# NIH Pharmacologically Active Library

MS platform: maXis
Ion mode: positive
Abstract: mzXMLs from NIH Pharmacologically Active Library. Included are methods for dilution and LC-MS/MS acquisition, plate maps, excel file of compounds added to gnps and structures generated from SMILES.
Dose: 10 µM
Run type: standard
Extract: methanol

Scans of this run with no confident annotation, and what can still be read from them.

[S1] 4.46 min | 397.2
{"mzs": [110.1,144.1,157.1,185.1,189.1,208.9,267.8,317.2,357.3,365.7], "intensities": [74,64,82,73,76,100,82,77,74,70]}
The ion is C23H34NaO4+. Another ion of the same compound would help confirm this.

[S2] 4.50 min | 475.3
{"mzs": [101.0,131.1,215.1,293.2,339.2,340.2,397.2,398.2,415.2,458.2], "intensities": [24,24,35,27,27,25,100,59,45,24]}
Best ion formula, uncertain: C28H34F2N2NaO+. Another ion of the same compound would help confirm this.

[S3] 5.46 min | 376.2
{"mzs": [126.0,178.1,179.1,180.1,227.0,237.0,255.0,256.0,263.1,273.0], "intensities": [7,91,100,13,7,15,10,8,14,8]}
Tentatively Fmoc-L-leucine, CC(C)CC(NC(=O)OCC1c2ccccc2-c2ccccc21)C(=O)O or a related isomer (C21H23NO4, [M+Na]+). Another ion of the same compound would help confirm this.

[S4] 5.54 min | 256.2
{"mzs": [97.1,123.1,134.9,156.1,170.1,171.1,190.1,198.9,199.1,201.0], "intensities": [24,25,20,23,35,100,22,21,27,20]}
Best ion formula, uncertain: C18H26N+. This scan alone may not settle the call.

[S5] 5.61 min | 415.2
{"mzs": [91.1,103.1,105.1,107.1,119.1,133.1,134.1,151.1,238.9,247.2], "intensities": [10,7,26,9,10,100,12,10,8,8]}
Best ion formula, uncertain: C24H31O6+. This scan alone may not settle the call.

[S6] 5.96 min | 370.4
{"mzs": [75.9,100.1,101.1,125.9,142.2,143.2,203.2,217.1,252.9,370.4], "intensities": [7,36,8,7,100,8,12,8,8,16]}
Best ion formula, uncertain: C23H48NO2+. This scan alone may not settle the call.

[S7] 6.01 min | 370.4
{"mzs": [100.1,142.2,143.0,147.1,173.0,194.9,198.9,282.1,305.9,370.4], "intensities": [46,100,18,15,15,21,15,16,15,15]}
Best ion formula, uncertain: C23H48NO2+. This scan alone may not settle the call.

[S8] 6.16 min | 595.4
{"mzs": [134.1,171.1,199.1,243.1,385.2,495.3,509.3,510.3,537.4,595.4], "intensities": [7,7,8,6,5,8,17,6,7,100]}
Best ion formula, uncertain: C33H55O9+. This scan alone may not settle the call.

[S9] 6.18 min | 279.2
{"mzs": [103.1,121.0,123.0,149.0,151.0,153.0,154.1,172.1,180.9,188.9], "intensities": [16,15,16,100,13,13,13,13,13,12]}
The ion is C16H23O4+. This scan alone may not settle the call.

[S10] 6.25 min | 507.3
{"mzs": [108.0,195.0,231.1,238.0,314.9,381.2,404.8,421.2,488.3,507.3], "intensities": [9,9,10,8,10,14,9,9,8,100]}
Best ion formula, uncertain: C29H47O7+. This scan alone may not settle the call.

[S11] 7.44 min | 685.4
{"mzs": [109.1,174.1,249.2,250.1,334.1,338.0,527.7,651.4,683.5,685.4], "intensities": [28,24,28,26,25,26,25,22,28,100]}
Best ion formula, uncertain: C42H63NaO4P+. Another ion of the same compound would help confirm this.

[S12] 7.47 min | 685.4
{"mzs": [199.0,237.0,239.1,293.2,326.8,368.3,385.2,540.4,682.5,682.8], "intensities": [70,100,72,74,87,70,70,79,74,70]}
Best ion formula, uncertain: C42H63NaO4P+. Another ion of the same compound would help confirm this.

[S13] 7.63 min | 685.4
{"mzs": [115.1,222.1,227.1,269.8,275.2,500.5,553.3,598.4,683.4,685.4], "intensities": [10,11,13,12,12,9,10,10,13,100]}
The ion is C42H63NaO4P+. Another ion of the same compound would help confirm this.

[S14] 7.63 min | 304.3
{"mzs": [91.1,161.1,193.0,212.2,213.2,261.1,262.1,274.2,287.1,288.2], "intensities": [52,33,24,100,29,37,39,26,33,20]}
Best ion formula, uncertain: C21H38N+.

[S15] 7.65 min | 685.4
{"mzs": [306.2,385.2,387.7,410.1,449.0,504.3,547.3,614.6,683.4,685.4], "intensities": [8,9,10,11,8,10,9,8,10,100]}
Best ion formula, uncertain: C42H63NaO4P+. Another ion of the same compound would help confirm this.

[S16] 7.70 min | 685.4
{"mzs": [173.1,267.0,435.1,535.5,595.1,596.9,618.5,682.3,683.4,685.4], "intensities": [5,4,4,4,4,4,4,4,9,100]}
Best ion formula, uncertain: C42H63NaO4P+. Another ion of the same compound would help confirm this.

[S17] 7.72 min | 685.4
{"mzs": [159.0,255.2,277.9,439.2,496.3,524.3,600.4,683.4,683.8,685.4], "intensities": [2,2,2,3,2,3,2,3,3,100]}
Best ion formula, uncertain: C42H63NaO4P+. Another ion of the same compound would help confirm this.

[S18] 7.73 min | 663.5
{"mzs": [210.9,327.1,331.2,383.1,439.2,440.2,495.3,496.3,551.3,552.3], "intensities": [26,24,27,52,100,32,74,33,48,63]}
Best ion formula, uncertain: C42H64O4P+.

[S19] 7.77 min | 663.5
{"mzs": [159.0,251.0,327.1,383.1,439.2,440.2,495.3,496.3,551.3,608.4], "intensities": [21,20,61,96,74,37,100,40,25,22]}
Best ion formula, uncertain: C42H64O4P+.
Structure candidates for C42H63O4P [M+H]+, most likely first: Tris(2,4-di-tert-butylphenyl)phosphate, CC(C)(C)c1ccc(OP(=O)(Oc2ccc(C(C)(C)C)cc2C(C)(C)C)Oc2ccc(C(C)(C)C)cc2C(C)(C)C)c(C(C)(C)C)c1 0.14; something else 0.86

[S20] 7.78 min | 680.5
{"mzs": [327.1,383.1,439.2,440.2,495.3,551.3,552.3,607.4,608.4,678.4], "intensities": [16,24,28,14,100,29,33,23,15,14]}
Best ion formula, uncertain: C42H67NO4P+. This scan alone may not settle the call.

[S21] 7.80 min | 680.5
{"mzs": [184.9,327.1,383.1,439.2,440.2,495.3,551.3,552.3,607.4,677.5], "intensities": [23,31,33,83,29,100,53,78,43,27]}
Best ion formula, uncertain: C42H67NO4P+. This scan alone may not settle the call.

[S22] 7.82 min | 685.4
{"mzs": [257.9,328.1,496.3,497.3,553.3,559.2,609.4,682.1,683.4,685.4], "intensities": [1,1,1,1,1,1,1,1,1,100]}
Best ion formula, uncertain: C42H63NaO4P+. Another ion of the same compound would help confirm this.

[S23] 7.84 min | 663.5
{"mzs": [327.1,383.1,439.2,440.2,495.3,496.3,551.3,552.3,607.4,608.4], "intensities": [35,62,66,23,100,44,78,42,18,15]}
Likely Tris(2,4-di-tert-butylphenyl)phosphate, CC(C)(C)c1ccc(OP(=O)(Oc2ccc(C(C)(C)C)cc2C(C)(C)C)Oc2ccc(C(C)(C)C)cc2C(C)(C)C)c(C(C)(C)C)c1 (C42H63O4P, [M+H]+).
Structure candidates for C42H63O4P [M+H]+, most likely first: Tris(2,4-di-tert-butylphenyl)phosphate, CC(C)(C)c1ccc(OP(=O)(Oc2ccc(C(C)(C)C)cc2C(C)(C)C)Oc2ccc(C(C)(C)C)cc2C(C)(C)C)c(C(C)(C)C)c1 0.82; something else 0.18

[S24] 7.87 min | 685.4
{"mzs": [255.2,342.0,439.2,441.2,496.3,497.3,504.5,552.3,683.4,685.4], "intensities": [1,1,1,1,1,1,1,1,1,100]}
Best ion formula, uncertain: C42H63NaO4P+. Another ion of the same compound would help confirm this.

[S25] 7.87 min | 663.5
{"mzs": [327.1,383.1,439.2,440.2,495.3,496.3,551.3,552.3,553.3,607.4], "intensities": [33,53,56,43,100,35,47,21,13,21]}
Likely Tris(2,4-di-tert-butylphenyl)phosphate, CC(C)(C)c1ccc(OP(=O)(Oc2ccc(C(C)(C)C)cc2C(C)(C)C)Oc2ccc(C(C)(C)C)cc2C(C)(C)C)c(C(C)(C)C)c1 (C42H63O4P, [M+H]+).
Structure candidates for C42H63O4P [M+H]+, most likely first: Tris(2,4-di-tert-butylphenyl)phosphate, CC(C)(C)c1ccc(OP(=O)(Oc2ccc(C(C)(C)C)cc2C(C)(C)C)Oc2ccc(C(C)(C)C)cc2C(C)(C)C)c(C(C)(C)C)c1 0.80; something else 0.20

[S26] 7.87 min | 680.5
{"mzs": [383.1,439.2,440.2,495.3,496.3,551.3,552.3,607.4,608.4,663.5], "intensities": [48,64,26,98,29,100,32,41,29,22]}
Best ion formula, uncertain: C42H67NO4P+.

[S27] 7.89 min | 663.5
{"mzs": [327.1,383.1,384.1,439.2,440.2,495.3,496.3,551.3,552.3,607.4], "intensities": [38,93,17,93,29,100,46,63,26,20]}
Likely Tris(2,4-di-tert-butylphenyl)phosphate, CC(C)(C)c1ccc(OP(=O)(Oc2ccc(C(C)(C)C)cc2C(C)(C)C)Oc2ccc(C(C)(C)C)cc2C(C)(C)C)c(C(C)(C)C)c1 (C42H63O4P, [M+H]+).
Structure candidates for C42H63O4P [M+H]+, most likely first: Tris(2,4-di-tert-butylphenyl)phosphate, CC(C)(C)c1ccc(OP(=O)(Oc2ccc(C(C)(C)C)cc2C(C)(C)C)Oc2ccc(C(C)(C)C)cc2C(C)(C)C)c(C(C)(C)C)c1 0.80; something else 0.20

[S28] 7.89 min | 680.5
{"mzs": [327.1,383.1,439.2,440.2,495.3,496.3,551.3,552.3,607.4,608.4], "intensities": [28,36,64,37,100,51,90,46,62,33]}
Likely Tris(2,4-di-tert-butylphenyl)phosphate, CC(C)(C)c1ccc(OP(=O)(Oc2ccc(C(C)(C)C)cc2C(C)(C)C)Oc2ccc(C(C)(C)C)cc2C(C)(C)C)c(C(C)(C)C)c1 (C42H63O4P, [M+NH4]+).
Structure candidates for C42H63O4P [M+NH4]+, most likely first: Tris(2,4-di-tert-butylphenyl)phosphate, CC(C)(C)c1ccc(OP(=O)(Oc2ccc(C(C)(C)C)cc2C(C)(C)C)Oc2ccc(C(C)(C)C)cc2C(C)(C)C)c(C(C)(C)C)c1 0.81; something else 0.19

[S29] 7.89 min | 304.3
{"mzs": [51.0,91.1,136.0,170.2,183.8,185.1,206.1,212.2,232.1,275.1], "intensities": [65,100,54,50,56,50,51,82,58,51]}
Best ion formula, uncertain: C21H38N+.

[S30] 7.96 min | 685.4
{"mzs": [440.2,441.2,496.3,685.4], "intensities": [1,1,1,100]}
Likely Tris(2,4-di-tert-butylphenyl)phosphate, CC(C)(C)c1ccc(OP(=O)(Oc2ccc(C(C)(C)C)cc2C(C)(C)C)Oc2ccc(C(C)(C)C)cc2C(C)(C)C)c(C(C)(C)C)c1 (C42H63O4P, [M+Na]+). Another ion of the same compound would help confirm this.

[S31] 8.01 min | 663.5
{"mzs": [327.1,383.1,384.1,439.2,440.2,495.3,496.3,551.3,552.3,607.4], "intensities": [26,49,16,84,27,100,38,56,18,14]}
Likely Tris(2,4-di-tert-butylphenyl)phosphate, CC(C)(C)c1ccc(OP(=O)(Oc2ccc(C(C)(C)C)cc2C(C)(C)C)Oc2ccc(C(C)(C)C)cc2C(C)(C)C)c(C(C)(C)C)c1 (C42H63O4P, [M+H]+).
Structure candidates for C42H63O4P [M+H]+, most likely first: Tris(2,4-di-tert-butylphenyl)phosphate, CC(C)(C)c1ccc(OP(=O)(Oc2ccc(C(C)(C)C)cc2C(C)(C)C)Oc2ccc(C(C)(C)C)cc2C(C)(C)C)c(C(C)(C)C)c1 0.82; something else 0.18

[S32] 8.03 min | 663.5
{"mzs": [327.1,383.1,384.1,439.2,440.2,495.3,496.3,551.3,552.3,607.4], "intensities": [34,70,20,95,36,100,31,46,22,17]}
Likely Tris(2,4-di-tert-butylphenyl)phosphate, CC(C)(C)c1ccc(OP(=O)(Oc2ccc(C(C)(C)C)cc2C(C)(C)C)Oc2ccc(C(C)(C)C)cc2C(C)(C)C)c(C(C)(C)C)c1 (C42H63O4P, [M+H]+). Class: Organic phosphoric acids and derivatives.
Structure candidates for C42H63O4P [M+H]+, most likely first: Tris(2,4-di-tert-butylphenyl)phosphate, CC(C)(C)c1ccc(OP(=O)(Oc2ccc(C(C)(C)C)cc2C(C)(C)C)Oc2ccc(C(C)(C)C)cc2C(C)(C)C)c(C(C)(C)C)c1 0.85; something else 0.15

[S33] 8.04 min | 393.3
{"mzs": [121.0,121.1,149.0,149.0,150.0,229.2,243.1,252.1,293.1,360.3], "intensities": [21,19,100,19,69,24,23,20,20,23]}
Best ion formula, uncertain: C22H42NaO4+. This scan alone may not settle the call.

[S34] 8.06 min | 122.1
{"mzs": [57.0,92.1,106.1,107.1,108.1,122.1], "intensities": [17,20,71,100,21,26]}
C8H12N+; most likely C8H11N as [M+H]+. No structure assigned. This scan alone may not settle the call.
